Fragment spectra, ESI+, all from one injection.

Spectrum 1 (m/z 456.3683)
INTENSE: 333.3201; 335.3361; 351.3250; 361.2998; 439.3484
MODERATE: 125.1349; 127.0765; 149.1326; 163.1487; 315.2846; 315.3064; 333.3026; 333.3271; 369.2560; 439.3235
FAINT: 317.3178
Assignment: Ion formula C26H50NO5+; adduct and structure open. This scan alone may not settle the call. RT 237 s.

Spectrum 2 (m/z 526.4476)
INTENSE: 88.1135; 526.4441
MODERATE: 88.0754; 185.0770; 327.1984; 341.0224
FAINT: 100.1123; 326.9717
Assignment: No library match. Tentative formulas, best first: C31H60NO5+, score 0.49. By mass alone: 88.1135 C5H14N+, 88.0754 C4H10NO+. RT 237 s.

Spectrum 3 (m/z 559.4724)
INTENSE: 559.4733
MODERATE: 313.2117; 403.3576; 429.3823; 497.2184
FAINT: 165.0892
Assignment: Ion formula C36H63O4+; adduct and structure open. Another ion of the same compound would help confirm this. RT 237 s.

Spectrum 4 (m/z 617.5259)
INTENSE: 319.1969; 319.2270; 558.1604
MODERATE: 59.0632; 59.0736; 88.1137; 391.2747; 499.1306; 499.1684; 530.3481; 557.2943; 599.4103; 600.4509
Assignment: Ion formula C38H69N2O4+; adduct and structure open. Another ion of the same compound would help confirm this. RT 238 s.

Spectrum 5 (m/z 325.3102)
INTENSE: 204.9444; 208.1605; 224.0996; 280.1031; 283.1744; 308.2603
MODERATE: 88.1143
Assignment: Tentative composition C21H41O2+. This scan alone may not settle the call. RT 239 s.

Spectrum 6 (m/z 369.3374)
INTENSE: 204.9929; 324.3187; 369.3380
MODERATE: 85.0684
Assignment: Tentative composition C23H45O3+. This scan alone may not settle the call. RT 239 s.

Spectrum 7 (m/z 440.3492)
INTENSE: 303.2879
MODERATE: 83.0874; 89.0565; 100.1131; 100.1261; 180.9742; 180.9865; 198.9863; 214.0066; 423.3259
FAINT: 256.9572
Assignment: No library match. Tentative formulas, best first: C24H46N3O4+, score 0.46. Losses from the precursor: NH3 to 423.3259. By mass alone: 100.1131 C6H14N+. RT 240 s.

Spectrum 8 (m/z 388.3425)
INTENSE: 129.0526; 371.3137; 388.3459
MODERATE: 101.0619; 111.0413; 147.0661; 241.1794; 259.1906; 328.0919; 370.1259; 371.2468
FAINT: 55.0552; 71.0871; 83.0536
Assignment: Tentative composition C22H46NO4+. Another ion of the same compound would help confirm this. RT 247 s.

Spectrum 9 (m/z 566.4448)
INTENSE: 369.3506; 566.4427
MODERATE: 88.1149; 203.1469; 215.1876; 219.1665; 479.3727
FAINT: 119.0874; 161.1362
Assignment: Tentatively cholesteryl galactoside, CC(C)CCCC(C)C1CCC2C3CC=C4CC(OC5OC(CO)C(O)C(O)C5O)CCC4(C)C3CCC12C or a related isomer (C33H56O6, [M+NH4]+). Likely class: Steroids and steroid derivatives. Confidence 0.63. RT 247 s.
Ranked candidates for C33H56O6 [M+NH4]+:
  cholesteryl galactoside, CC(C)CCCC(C)C1CCC2C3CC=C4CC(OC5OC(CO)C(O)C(O)C5O)CCC4(C)C3CCC12C, p=0.63
  something else, p=0.37
Assigned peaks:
  m/z 566.4427 precursor
  m/z 479.3727 C29H51O5+ loss of C4H9NO
  m/z 369.3506 C27H45+ loss of C6H15NO6

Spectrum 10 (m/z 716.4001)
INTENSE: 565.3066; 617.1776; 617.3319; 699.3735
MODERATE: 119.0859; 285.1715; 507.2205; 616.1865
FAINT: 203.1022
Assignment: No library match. No confident formula. Losses from the precursor: NH3 to 699.3735. By mass alone: 119.0859 C9H11+. RT 248 s.

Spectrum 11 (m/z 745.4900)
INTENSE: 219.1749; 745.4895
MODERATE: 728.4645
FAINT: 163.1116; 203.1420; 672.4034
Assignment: Tentatively CC(C)(C)c1cc(Cn2c(=O)n(Cc3cc(C(C)(C)C)c(O)c(C(C)(C)C)c3)c(=O)n(Cc3cc(C(C)(C)C)c(O)c(C(C)(C)C)c3)c2=O)ccc1O (C44H61N3O6, [M+NH4]+). Likely class: Benzene and substituted derivatives. Confidence 0.67. RT 248 s.
Ranked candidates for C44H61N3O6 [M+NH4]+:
  CC(C)(C)c1cc(Cn2c(=O)n(Cc3cc(C(C)(C)C)c(O)c(C(C)(C)C)c3)c(=O)n(Cc3cc(C(C)(C)C)c(O)c(C(C)(C)C)c3)c2=O)ccc1O, p=0.67
  something else, p=0.33
Assigned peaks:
  m/z 745.4895 precursor
  m/z 728.4645 C44H62N3O6+ loss of NH3
  m/z 219.1749 C15H23O+
  m/z 163.1116 C11H15O+

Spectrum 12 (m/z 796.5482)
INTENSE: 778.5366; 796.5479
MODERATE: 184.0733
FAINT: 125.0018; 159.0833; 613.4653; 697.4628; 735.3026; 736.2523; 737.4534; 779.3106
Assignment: Likely formula C44H78NO9P ([M+H]+, ion C44H79NO9P+). Confidence 0.75. RT 251 s.
Assigned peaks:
  m/z 796.5479 precursor
  m/z 778.5366 C44H77NO8P+ loss of H2O
  m/z 184.0733 C5H15NO4P+

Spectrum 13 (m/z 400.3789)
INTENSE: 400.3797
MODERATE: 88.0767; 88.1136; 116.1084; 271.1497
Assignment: Tentative composition C24H50NO3+. Confidence 0.88. RT 257 s.
Assigned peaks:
  m/z 400.3797 precursor
  m/z 116.1084 C6H14NO+
  m/z 88.1136 C5H14N+
  m/z 88.0767 C4H10NO+

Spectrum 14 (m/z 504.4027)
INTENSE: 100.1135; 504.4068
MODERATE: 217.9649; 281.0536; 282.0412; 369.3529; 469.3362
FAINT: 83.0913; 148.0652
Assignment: Tentative composition C31H54NO4+. This scan alone may not settle the call. Confidence 0.70. RT 258 s.
Assigned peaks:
  m/z 504.4068 precursor
  m/z 369.3529 C27H45+ loss of C4H9NO4
  m/z 100.1135 C6H14N+

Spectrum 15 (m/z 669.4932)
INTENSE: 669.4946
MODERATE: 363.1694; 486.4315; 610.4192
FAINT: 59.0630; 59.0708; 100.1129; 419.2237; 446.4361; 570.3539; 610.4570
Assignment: A weak lead: SM 30:1;O2, C35H71N2O6P, [M+Na]+. Confidence 0.51. RT 259 s.
Assigned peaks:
  m/z 669.4946 precursor
  m/z 610.4192 C32H62NNaO6P+ loss of C3H9N

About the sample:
Sample: method: reversed-phase LC-MS, positive mode, QTOF; run type: pooled QC
Dataset: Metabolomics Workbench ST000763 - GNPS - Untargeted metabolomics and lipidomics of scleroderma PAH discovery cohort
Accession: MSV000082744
